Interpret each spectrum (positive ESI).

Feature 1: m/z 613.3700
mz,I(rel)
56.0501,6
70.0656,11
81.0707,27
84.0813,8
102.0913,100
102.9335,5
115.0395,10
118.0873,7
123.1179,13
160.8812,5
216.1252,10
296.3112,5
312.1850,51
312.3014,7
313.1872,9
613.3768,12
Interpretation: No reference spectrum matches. Formula: undetermined. Small ions: 115.0395 C5H7O3+, 84.0813 C5H10N+, 81.0707 C6H9+, 70.0656 C4H8N+, 56.0501 C3H6N+. Eluted at 187 s.

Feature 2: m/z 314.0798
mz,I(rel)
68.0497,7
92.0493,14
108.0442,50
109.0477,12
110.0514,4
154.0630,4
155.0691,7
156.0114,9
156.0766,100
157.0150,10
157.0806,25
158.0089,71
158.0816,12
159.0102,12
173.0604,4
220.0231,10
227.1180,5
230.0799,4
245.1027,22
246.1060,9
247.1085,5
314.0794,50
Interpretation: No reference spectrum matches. Ranked ion formulas (unconfirmed): C12H16N3O5S+ 0.44. Small ions: 92.0493 C6H6N+, 68.0497 C4H6N+. Eluted at 180 s.

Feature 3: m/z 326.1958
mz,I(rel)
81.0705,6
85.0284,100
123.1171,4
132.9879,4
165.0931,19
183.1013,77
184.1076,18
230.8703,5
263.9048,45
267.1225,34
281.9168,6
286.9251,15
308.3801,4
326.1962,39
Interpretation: Ion formula probably C17H28NO5+. (p = 0.75). Eluted at 192 s.
Peak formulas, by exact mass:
  326.1962: C17H28NO5+ precursor
  267.1225: C14H19O5+
  183.1013: C10H15O3+
  85.0284: C4H5O2+
  81.0705: C6H9+

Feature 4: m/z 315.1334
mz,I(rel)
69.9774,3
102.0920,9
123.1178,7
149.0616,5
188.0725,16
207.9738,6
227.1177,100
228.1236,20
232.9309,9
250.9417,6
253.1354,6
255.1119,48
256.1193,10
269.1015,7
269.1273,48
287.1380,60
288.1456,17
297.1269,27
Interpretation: Ion C17H19N2O4+, likely [M+H]+ of C17H18N2O4; structure open. (p = 0.81). Eluted at 189 s.
Ranked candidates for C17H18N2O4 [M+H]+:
  0.20 C=CC1=C(C)C(=O)NC1=Cc1[nH]c(C=O)c(CCC(=O)O)c1C
  0.09 C=CC1=C(C)C(=Cc2[nH]c(C=O)c(CCC(=O)O)c2C)NC1=O
  0.71 something else
Peak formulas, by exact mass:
  287.1380: C16H19N2O3+
  269.1273: C16H17N2O2+
  255.1119: C15H15N2O2+
  227.1177: C14H15N2O+
  123.1178: C9H15+
  102.0920: C5H12NO+

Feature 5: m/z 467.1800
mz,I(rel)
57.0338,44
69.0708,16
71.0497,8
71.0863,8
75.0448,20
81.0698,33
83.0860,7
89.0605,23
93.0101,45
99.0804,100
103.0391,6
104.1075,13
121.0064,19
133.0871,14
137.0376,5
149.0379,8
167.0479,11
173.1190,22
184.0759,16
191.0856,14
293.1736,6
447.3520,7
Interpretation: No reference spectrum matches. Formula: undetermined. Small ions: 104.1075 C5H14NO+, 103.0391 C4H7O3+, 89.0605 C4H9O2+, 83.0860 C6H11+, 81.0698 C6H9+, 75.0448 C3H7O2+, 71.0863 C5H11+, 71.0497 C4H7O+, 69.0708 C5H9+, 57.0338 C3H5O+. Often a marker: 89.0605 (polyethylene glycol unit); isomers are possible. Eluted at 177 s.

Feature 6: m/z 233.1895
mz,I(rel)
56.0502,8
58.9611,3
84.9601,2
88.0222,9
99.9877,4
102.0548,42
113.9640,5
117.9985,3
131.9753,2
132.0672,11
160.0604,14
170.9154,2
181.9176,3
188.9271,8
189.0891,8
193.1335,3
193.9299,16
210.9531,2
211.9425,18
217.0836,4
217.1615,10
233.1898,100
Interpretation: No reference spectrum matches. Formula: undetermined. Eluted at 180 s.

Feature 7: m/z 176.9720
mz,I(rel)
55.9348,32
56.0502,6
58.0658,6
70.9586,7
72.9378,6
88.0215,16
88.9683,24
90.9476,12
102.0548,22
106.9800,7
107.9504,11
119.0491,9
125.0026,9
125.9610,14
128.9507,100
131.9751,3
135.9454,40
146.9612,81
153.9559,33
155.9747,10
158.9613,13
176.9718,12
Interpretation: Reads as inorganic or metal-containing ion. (p = 0.80). Eluted at 184 s.

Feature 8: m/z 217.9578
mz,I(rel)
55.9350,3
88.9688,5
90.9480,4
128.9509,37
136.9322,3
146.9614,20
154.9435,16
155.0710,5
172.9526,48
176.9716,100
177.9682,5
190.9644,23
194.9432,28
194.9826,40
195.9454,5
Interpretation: Reads as inorganic or metal-containing ion. (p = 0.80). Eluted at 191 s.

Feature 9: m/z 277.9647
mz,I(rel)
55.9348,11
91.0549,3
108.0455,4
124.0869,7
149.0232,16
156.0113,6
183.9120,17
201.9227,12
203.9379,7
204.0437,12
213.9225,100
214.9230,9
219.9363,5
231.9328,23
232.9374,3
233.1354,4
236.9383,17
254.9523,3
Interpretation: Reads as inorganic or metal-containing ion. (p = 0.80). Eluted at 183 s.

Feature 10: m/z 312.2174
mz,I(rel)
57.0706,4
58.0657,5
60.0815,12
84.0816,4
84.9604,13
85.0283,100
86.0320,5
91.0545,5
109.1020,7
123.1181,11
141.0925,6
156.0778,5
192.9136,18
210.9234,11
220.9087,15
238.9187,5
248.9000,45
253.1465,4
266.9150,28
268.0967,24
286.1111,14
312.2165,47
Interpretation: Ion formula probably C17H30NO4+. Eluted at 192 s.

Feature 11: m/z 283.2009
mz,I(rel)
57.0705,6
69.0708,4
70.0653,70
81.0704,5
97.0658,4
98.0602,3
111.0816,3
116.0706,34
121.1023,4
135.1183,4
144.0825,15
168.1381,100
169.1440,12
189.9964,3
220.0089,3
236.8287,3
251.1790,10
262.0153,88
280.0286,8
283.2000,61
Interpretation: Ion formula probably C15H27N2O3+. A better scan would help confirm this. (p = 0.83). Eluted at 183 s.
Peak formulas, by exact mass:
  283.2000: C15H27N2O3+ precursor
  168.1381: C10H18NO+
  116.0706: C5H10NO2+
  81.0704: C6H9+
  70.0653: C4H8N+
  57.0705: C4H9+

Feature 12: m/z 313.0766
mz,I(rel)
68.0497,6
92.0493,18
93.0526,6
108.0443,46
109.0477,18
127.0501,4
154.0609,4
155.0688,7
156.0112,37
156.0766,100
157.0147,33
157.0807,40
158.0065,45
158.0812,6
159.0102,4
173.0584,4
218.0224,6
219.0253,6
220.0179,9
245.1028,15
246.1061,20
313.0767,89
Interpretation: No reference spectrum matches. Formula: undetermined. Small ions: 92.0493 C6H6N+, 68.0497 C4H6N+. Eluted at 179 s.

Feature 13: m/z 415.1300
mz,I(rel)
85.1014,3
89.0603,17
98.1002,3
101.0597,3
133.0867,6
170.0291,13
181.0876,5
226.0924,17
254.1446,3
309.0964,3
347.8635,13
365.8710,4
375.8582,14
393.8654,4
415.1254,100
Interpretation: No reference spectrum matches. Formula: undetermined. Small ions: 133.0867 C6H13O3+, 89.0603 C4H9O2+, 85.1014 C6H13+. Often a marker: 133.0867 (polyethylene glycol unit), 89.0603 (polyethylene glycol unit); isomers are possible. Eluted at 185 s.

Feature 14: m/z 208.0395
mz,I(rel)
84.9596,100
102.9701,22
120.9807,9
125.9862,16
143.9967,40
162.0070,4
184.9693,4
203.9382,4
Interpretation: Probably not a sample metabolite as such: calcium adduct ion, CaC7H10N3O2+. (p = 0.80). Eluted at 188 s.

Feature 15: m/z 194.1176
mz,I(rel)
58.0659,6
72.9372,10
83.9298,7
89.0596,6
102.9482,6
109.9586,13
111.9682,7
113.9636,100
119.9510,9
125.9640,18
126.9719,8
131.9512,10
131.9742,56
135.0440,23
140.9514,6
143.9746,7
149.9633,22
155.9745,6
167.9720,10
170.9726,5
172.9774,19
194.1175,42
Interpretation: Ion formula probably C11H16NO2+. Much of the strong signal is not assigned to this ion. Eluted at 183 s.

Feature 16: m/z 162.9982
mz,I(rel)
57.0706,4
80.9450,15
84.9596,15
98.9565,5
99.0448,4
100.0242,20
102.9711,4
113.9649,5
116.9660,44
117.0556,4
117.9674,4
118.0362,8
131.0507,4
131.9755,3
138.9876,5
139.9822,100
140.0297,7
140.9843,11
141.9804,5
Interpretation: Reads as inorganic or metal-containing ion. A better scan would help confirm this. (p = 0.78). Eluted at 181 s.

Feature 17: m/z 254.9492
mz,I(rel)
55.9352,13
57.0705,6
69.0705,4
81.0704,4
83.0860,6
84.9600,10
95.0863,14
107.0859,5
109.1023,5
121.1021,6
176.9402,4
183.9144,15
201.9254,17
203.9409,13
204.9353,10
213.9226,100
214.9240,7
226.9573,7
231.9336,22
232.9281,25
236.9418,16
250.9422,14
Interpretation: Reads as inorganic or metal-containing ion. (p = 0.80). Eluted at 191 s.

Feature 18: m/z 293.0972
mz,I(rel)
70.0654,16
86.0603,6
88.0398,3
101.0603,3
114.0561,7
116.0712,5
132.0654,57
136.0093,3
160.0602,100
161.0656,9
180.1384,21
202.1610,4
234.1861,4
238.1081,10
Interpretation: [M+H]+ of C10H16N2O8; best candidate, uncertain: EDTA, O=C(O)CN(CCN(CC(=O)O)CC(=O)O)CC(=O)O. Class: Carboxylic acids and derivatives. (p = 0.56). Eluted at 193 s.
Ranked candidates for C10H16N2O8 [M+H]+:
  0.56 EDTA, O=C(O)CN(CCN(CC(=O)O)CC(=O)O)CC(=O)O
  0.44 something else
Peak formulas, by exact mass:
  160.0602: C6H10NO4+
  132.0654: C5H10NO3+
  116.0712: C5H10NO2+
  86.0603: C4H8NO+
  70.0654: C4H8N+

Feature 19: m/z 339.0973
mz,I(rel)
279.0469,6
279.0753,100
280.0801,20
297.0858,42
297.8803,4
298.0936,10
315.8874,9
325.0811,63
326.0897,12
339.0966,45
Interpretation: Ion C18H15N2O5+, likely [M+H]+ of C18H14N2O5; structure open. (p = 0.79). Eluted at 187 s.
Peak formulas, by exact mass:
  339.0966: C18H15N2O5+ precursor
  326.0897: C17H14N2O5+•
  325.0811: C17H13N2O5+
  298.0936: C16H14N2O4+•
  297.0858: C16H13N2O4+
  279.0753: C16H11N2O3+

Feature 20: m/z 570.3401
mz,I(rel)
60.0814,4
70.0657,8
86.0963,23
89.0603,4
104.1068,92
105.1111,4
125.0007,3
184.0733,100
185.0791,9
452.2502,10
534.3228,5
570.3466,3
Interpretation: A weak lead: LPC 18:1;O3, C26H52NO10P, [M+H]+. (p = 0.94). Eluted at 187 s.
Peak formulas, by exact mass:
  570.3466: C26H53NO10P+ precursor
  184.0733: C5H15NO4P+
  104.1068: C5H14NO+
  86.0963: C5H12N+
  70.0657: C4H8N+

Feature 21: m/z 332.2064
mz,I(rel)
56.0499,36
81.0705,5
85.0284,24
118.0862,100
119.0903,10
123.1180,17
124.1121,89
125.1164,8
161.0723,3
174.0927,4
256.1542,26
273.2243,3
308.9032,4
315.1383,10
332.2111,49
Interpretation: Ion C16H30NO6+, likely [M+H]+ of C16H29NO6; structure open. (p = 0.83). Eluted at 190 s.
Peak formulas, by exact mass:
  256.1542: C13H22NO4+
  124.1121: C8H14N+
  118.0862: C5H12NO2+
  85.0284: C4H5O2+
  81.0705: C6H9+
  56.0499: C3H6N+

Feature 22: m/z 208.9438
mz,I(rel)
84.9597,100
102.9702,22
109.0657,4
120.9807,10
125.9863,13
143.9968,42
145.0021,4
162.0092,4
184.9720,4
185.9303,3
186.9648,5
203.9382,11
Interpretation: Reads as inorganic or metal-containing ion. (p = 0.80). Eluted at 189 s.

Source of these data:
Organism or sample type: Homo sapiens
Mass spectrometer: Q Exactive
Preparation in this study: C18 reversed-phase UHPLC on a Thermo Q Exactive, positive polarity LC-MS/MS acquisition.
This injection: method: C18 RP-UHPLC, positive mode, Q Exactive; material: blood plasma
Study: ONR HumanStudy
MassIVE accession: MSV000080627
